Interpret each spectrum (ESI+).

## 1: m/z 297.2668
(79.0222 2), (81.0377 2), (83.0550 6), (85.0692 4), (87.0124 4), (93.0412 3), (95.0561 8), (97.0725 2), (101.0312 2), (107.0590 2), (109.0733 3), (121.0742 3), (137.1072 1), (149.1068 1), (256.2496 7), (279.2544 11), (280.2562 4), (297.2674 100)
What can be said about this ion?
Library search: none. Formula: undetermined. Precursor loses H2O to 279.2544. tR 6.9 min.

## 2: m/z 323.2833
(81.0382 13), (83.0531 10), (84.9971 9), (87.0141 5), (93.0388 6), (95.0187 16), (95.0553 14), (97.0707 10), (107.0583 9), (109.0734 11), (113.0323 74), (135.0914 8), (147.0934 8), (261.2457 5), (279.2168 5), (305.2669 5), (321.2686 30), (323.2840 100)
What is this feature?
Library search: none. Formula: undetermined. tR 7.3 min.

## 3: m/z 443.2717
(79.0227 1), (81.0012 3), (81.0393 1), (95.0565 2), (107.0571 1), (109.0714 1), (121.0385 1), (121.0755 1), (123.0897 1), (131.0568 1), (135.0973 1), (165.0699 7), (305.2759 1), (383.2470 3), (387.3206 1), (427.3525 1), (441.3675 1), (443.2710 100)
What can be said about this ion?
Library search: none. Formula: undetermined. Precursor loses C2H4O2 to 383.2470. Small ions: 121.0755 C7H9N2+. tR 7.5 min.

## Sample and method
Organism or sample type: Homo sapiens
MS platform: maXis
Sample metadata: material: feces on swab; treatment: storage in 100% ethanol
Project: 20200205 FecalKit LCMS Evaluation
